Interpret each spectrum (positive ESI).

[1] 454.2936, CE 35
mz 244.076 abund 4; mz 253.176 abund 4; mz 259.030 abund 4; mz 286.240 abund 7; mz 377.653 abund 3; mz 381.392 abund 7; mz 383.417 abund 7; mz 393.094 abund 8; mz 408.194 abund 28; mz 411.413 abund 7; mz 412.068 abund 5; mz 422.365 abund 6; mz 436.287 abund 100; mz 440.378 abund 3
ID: Tentative composition C21H45NO7P+. A better scan would help confirm this. Eluted at 84.1 min.

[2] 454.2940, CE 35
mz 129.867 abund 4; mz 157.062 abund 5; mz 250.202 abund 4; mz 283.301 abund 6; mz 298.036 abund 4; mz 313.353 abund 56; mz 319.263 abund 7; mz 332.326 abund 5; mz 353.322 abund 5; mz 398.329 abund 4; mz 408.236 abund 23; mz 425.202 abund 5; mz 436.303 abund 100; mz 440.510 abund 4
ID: Tentative composition C21H45NO7P+. A better scan would help confirm this. Much of the strong signal is not assigned to this ion. Eluted at 84.1 min.

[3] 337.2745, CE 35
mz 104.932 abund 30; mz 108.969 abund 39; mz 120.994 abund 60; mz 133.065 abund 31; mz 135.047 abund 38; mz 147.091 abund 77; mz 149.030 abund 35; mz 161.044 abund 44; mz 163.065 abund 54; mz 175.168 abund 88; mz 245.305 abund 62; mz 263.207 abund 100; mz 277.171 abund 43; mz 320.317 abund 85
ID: Tentative composition C21H37O3+. A better scan would help confirm this. Much of the strong signal is not assigned to this ion. Eluted at 84.2 min.

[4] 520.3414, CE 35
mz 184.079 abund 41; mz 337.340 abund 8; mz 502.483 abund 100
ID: Tentative composition C26H51NO7P+. A better scan would help confirm this. Much of the strong signal is not assigned to this ion. Eluted at 84.2 min.

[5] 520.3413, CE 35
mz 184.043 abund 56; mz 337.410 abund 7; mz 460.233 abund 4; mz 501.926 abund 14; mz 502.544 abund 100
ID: Tentative composition C26H51NO7P+. A better scan would help confirm this. Much of the strong signal is not assigned to this ion. Eluted at 84.3 min.

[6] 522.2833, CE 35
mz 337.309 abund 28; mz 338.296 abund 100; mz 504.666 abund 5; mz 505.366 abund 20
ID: Ranked ion formulas (unconfirmed): C24H45NO9P+ 0.39. Eluted at 84.6 min.

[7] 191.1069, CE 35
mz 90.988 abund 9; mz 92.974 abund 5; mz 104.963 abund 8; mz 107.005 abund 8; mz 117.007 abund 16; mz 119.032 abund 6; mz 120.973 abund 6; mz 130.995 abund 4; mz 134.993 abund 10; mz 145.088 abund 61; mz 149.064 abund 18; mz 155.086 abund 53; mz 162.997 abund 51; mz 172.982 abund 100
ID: Neutral losses: 2 H2O to 155.086. Eluted at 84.7 min.

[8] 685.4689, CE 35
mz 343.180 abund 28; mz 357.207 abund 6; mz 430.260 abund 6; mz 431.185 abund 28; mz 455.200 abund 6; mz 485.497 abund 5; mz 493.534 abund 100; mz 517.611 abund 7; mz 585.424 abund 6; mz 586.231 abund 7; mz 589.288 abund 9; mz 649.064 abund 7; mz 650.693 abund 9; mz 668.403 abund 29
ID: Tentative composition C41H65O8+. A better scan would help confirm this. Much of the strong signal is not assigned to this ion. Eluted at 85.3 min.

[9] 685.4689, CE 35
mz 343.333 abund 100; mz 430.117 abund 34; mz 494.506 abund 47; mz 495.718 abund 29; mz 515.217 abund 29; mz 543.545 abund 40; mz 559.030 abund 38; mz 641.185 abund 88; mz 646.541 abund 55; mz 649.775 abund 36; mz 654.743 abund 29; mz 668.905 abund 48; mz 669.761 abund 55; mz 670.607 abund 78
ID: Tentative composition C41H65O8+. A better scan would help confirm this. Much of the strong signal is not assigned to this ion. Eluted at 85.3 min.

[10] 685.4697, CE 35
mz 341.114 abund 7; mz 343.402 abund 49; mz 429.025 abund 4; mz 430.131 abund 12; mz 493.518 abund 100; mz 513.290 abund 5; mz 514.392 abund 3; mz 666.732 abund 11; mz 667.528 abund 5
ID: Tentative composition C41H65O8+. A better scan would help confirm this. Much of the strong signal is not assigned to this ion. Eluted at 85.3 min.

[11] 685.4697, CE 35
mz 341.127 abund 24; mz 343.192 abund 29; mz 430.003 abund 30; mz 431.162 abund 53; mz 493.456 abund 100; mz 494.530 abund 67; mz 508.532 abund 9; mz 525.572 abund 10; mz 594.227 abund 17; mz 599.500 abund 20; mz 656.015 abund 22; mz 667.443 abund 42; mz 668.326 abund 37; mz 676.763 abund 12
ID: Tentative composition C41H65O8+. A better scan would help confirm this. Much of the strong signal is not assigned to this ion. Eluted at 85.3 min.

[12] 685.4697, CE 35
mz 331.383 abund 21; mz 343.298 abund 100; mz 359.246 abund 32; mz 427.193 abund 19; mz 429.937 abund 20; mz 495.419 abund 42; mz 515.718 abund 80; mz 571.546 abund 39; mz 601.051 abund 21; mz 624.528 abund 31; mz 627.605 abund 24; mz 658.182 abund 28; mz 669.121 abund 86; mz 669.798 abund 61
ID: Tentative composition C41H65O8+. A better scan would help confirm this. Much of the strong signal is not assigned to this ion. Eluted at 85.3 min.

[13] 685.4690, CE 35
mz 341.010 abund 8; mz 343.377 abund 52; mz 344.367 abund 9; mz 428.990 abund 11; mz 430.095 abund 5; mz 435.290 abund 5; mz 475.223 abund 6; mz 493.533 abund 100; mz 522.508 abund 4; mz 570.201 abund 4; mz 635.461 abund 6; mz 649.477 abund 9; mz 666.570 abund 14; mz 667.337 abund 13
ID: Tentative composition C41H65O8+. A better scan would help confirm this. Much of the strong signal is not assigned to this ion. Eluted at 85.3 min.

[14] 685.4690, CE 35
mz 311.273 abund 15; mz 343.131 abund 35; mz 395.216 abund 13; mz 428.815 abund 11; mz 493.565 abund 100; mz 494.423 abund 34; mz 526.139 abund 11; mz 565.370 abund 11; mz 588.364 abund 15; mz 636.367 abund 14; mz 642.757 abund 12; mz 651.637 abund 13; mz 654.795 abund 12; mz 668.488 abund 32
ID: Tentative composition C41H65O8+. A better scan would help confirm this. Much of the strong signal is not assigned to this ion. Eluted at 85.3 min.

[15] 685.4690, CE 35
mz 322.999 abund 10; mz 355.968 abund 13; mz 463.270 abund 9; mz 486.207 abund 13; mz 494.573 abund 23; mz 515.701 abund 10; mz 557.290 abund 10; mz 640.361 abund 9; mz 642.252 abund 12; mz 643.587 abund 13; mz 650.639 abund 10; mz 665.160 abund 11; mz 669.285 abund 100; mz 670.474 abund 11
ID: Tentative composition C41H65O8+. A better scan would help confirm this. Much of the strong signal is not assigned to this ion. Eluted at 85.3 min.

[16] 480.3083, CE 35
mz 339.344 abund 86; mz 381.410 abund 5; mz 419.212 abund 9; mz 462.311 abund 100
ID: Tentative composition C23H47NO7P+. A better scan would help confirm this. Much of the strong signal is not assigned to this ion. Eluted at 85.5 min.

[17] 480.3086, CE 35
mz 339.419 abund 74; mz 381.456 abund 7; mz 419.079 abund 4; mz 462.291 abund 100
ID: Tentative composition C23H47NO7P+. A better scan would help confirm this. Much of the strong signal is not assigned to this ion. Eluted at 85.6 min.

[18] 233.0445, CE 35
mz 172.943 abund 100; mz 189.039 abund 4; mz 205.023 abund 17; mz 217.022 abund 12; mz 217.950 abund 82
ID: Likely inorganic or metal-containing ion. Eluted at 85.6 min.

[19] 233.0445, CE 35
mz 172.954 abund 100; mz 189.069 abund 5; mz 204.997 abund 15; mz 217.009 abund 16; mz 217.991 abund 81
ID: Likely inorganic or metal-containing ion. A better scan would help confirm this. Eluted at 85.7 min.

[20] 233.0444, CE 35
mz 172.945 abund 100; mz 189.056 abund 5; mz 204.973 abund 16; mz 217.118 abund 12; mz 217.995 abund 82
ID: Likely inorganic or metal-containing ion. A better scan would help confirm this. Eluted at 85.7 min.

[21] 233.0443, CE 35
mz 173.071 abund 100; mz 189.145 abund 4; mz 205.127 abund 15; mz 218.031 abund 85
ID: Likely inorganic or metal-containing ion. A better scan would help confirm this. Eluted at 85.7 min.

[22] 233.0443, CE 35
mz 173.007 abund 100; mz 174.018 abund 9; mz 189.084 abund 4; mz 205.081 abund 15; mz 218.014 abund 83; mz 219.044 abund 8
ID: Likely inorganic or metal-containing ion. A better scan would help confirm this. Eluted at 85.8 min.

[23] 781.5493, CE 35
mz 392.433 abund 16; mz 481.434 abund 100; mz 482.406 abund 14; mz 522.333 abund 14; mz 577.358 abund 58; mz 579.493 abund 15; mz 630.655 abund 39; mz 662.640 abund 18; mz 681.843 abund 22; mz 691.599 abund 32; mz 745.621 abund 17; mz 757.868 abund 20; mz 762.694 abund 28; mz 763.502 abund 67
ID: A weak lead: PE 38:6, C43H74NO8P, [M+NH4]+. Much of the strong signal is not assigned to this ion. Eluted at 85.8 min.

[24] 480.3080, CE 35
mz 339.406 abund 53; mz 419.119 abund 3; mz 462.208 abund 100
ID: Tentative composition C23H47NO7P+. A better scan would help confirm this. Much of the strong signal is not assigned to this ion. Eluted at 86.0 min.

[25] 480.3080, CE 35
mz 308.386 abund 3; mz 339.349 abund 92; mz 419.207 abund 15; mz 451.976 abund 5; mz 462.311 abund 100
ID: Tentative composition C23H47NO7P+. A better scan would help confirm this. Much of the strong signal is not assigned to this ion. Eluted at 86.0 min.

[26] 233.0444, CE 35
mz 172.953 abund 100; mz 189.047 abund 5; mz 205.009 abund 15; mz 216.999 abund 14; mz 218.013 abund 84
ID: Likely inorganic or metal-containing ion. A better scan would help confirm this. Eluted at 86.1 min.

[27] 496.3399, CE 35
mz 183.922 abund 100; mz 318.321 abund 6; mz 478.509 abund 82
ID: Tentative composition C24H51NO7P+. A better scan would help confirm this. Much of the strong signal is not assigned to this ion. Eluted at 86.1 min.

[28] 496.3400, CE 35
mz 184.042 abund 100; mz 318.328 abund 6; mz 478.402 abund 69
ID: Tentative composition C24H51NO7P+. Eluted at 86.1 min.

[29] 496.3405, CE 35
mz 184.038 abund 100 "C4H11NO5P+"; mz 185.100 abund 14; mz 478.399 abund 33; mz 479.381 abund 46
ID: Tentative composition C24H51NO7P+. A better scan would help confirm this. Eluted at 86.3 min.

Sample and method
Listed for the study as a whole: Petroselinum crispum, blank sample
Instrument: LTQ-FT (Thermo Fisher Scientific)
This injection: tissue: root; organism: Petroselinum crispum; cultivar: Paramount
Dataset: LC-MS analysis of parsley
